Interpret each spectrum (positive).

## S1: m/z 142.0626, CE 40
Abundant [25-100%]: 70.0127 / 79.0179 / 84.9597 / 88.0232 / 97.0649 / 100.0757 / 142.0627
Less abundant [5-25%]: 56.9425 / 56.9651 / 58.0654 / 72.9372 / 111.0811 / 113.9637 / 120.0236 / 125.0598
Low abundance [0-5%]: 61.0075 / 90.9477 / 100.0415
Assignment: The ion is C8H9NNa+. This ion alone may not settle the call. Some main peaks are unassigned, so the spectrum may be mixed. The spectrum may be mixed. It comes off at 251 s.

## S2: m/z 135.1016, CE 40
Abundant [25-100%]: 73.0648 [C4H9O+ loss of C2H6O2]
Less abundant [5-25%]: 87.0819 / 89.0597 [C4H9O2+ loss of C2H6O] / 89.0975 / 90.1099 / 91.0543
Low abundance [0-5%]: 74.0681 / 87.0997 / 88.0577 / 89.1059
Assignment: C6H15O3+; most likely C6H14O3 as [M+H]+. No structure assigned. A better scan would help confirm this. Confidence 0.91. It comes off at 252 s.
Structure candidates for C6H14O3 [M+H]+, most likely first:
- 31% 2-(2-Ethoxyethoxy)ethanol, CCOCCOCCO
- 69% something else

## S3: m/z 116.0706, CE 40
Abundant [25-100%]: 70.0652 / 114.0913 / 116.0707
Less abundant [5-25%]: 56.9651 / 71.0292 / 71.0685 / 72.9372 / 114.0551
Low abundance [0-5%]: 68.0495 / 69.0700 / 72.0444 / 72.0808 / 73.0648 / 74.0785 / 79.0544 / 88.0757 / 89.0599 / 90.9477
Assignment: Mass differences fit CH2O2 to 70.0652. Fragments with one fitting formula: 114.0551 C5H8NO2+, 70.0652 C4H8N+. Commonly read as 70.0652 (proline immonium), though other structures fit. No formula scored well. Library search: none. It comes off at 252 s.

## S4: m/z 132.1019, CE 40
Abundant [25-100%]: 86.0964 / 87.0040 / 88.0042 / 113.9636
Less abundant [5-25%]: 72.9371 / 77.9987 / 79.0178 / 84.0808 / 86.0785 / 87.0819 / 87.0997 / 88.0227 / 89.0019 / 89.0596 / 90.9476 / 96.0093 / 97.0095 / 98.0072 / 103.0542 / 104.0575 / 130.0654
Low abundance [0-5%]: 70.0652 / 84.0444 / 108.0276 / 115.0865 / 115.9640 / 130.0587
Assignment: Mass differences fit CH2O2 to 86.0964. Fragments with one fitting formula: 89.0596 C4H9O2+, 86.0964 C5H12N+, 84.0808 C5H10N+. Commonly read as 86.0964 (leucine or isoleucine immonium), though other structures fit. No formula scored well. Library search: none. The spectrum may be mixed. It comes off at 252 s.

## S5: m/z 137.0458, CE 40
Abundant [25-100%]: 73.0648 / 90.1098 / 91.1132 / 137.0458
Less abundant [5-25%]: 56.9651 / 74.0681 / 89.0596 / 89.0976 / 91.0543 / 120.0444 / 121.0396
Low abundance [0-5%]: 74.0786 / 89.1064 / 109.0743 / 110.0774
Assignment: Fragments with one fitting formula: 91.0543 C7H7+, 89.0596 C4H9O2+, 73.0648 C4H9O+. No formula scored well. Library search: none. It comes off at 252 s.

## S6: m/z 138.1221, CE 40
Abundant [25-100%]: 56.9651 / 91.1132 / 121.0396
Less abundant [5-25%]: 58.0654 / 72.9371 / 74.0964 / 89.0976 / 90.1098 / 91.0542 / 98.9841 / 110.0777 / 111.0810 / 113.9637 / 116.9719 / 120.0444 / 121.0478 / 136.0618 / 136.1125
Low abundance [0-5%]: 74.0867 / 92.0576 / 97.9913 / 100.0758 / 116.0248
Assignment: No formula scored well. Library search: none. It comes off at 252 s.

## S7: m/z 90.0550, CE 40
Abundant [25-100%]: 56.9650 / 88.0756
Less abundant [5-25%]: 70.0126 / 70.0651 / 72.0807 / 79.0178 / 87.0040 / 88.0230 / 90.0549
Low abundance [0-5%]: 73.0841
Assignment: No formula scored well. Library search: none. The spectrum may be mixed. It comes off at 253 s.

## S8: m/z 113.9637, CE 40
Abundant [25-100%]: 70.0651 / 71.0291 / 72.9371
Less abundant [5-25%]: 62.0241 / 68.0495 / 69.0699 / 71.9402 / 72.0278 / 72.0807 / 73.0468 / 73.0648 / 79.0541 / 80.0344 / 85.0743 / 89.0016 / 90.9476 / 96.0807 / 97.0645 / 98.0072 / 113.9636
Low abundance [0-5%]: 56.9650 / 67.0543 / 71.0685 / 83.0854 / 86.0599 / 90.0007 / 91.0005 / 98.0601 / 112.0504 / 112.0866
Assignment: No formula scored well. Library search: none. The spectrum may be mixed. It comes off at 253 s.

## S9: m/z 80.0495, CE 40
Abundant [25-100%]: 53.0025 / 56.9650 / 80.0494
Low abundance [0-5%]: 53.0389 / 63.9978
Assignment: Best ion formula, uncertain: C5H6N+. The call may need more than this one scan. Some main peaks are unassigned, so the spectrum may be mixed. It comes off at 253 s.

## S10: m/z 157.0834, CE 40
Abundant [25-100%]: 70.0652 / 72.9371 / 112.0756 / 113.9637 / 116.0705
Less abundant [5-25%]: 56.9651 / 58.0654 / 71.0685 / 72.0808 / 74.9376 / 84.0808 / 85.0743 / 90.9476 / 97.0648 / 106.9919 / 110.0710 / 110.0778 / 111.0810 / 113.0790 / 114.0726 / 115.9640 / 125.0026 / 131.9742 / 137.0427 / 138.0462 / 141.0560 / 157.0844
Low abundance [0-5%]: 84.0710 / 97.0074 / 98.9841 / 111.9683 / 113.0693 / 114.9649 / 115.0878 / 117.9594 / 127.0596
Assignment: Fragments with one fitting formula: 116.0705 C5H10NO2+, 112.0756 C6H10NO+, 110.0710 C5H8N3+, 84.0808 C5H10N+. No formula scored well. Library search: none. It comes off at 254 s.

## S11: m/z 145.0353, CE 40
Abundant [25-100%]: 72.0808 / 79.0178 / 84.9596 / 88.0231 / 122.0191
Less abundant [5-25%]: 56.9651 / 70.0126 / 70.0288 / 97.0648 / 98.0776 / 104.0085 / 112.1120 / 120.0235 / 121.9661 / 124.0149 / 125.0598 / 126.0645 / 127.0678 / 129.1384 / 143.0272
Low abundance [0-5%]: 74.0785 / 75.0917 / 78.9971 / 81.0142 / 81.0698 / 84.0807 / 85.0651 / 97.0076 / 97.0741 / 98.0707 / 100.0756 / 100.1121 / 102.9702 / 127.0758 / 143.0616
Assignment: Fragments with one fitting formula: 79.0178 C5H3O+, 70.0288 C3H4NO+. No formula scored well. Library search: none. It comes off at 255 s.

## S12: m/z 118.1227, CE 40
Abundant [25-100%]: 70.0651 [C4H8N+ loss of C2H8O] / 72.0808 [C4H10N+ loss of C2H6O] / 100.1120 [C6H14N+ loss of H2O] / 118.1225 [C6H16NO+ (precursor)]
Less abundant [5-25%]: 58.0653 [C3H8N+ loss of C3H8O] / 59.0732 / 71.0684 / 72.0631 / 72.0718 / 73.0752 / 73.0841 / 74.0784 / 87.0041 / 91.0541 / 93.0699 / 100.0756 / 103.0541 / 113.9636 / 116.0706
Low abundance [0-5%]: 56.9651 / 59.0495 / 72.0444 / 74.0600 [C3H8NO+ loss of C3H8] / 74.0964 [C4H12N+ loss of C2H4O] / 75.0849 / 92.0495
Assignment: [M+H]+ of C6H15NO; probably N,N-Diethylethanolamine, CCN(CC)CCO or a near isomer. Likely class: Organonitrogen compounds. Confidence 0.74. The spectrum may be mixed. It comes off at 255 s.
Structure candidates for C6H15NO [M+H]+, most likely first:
- 42% N,N-Diethylethanolamine, CCN(CC)CCO
- 58% something else

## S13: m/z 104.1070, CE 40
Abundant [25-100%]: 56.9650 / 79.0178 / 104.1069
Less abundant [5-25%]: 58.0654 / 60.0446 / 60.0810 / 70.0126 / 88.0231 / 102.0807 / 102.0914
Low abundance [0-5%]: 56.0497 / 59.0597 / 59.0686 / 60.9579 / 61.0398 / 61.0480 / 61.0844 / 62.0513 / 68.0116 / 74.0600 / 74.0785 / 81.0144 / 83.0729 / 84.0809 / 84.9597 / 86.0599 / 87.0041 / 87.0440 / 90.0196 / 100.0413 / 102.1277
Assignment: Best ion formula, uncertain: C5H14NO+. The call may need more than this one scan. It comes off at 256 s.

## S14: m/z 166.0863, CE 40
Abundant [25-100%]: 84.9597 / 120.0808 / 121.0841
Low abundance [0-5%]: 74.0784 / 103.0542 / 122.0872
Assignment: Mass differences fit CH2O2 to 120.0808. Fragments with one fitting formula: 120.0808 C8H10N+. Commonly read as 120.0808 (phenylalanine immonium), though other structures fit. No formula scored well. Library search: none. It comes off at 257 s.

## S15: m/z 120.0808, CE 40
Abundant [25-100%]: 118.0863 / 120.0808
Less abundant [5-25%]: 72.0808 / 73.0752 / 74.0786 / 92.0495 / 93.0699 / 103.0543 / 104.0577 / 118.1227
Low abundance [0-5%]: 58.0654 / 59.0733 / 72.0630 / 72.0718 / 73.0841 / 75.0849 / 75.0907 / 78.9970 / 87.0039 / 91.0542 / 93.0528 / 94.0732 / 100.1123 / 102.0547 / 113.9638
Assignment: Mass differences fit NH3 to 103.0543, HCN to 93.0699, C2H4 to 92.0495. Fragments with one fitting formula: 103.0543 C8H7+, 93.0699 C7H9+, 92.0495 C6H6N+, 91.0542 C7H7+. No formula scored well. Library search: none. It comes off at 257 s.

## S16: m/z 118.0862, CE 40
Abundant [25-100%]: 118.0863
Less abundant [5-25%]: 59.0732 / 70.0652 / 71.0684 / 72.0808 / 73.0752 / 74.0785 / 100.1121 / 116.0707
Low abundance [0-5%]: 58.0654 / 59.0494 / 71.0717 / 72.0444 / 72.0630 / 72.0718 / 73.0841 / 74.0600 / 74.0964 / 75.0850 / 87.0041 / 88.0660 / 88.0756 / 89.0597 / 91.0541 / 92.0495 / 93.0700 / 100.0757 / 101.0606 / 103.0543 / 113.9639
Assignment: The ion is C5H12NO2+. It comes off at 258 s.

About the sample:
Organism: Caenorhabditis elegans
Method: positive mode
Treatment: heat shock
Extract: Unfractionated
Project: Heatshock response of C. elegans using IROA (II)
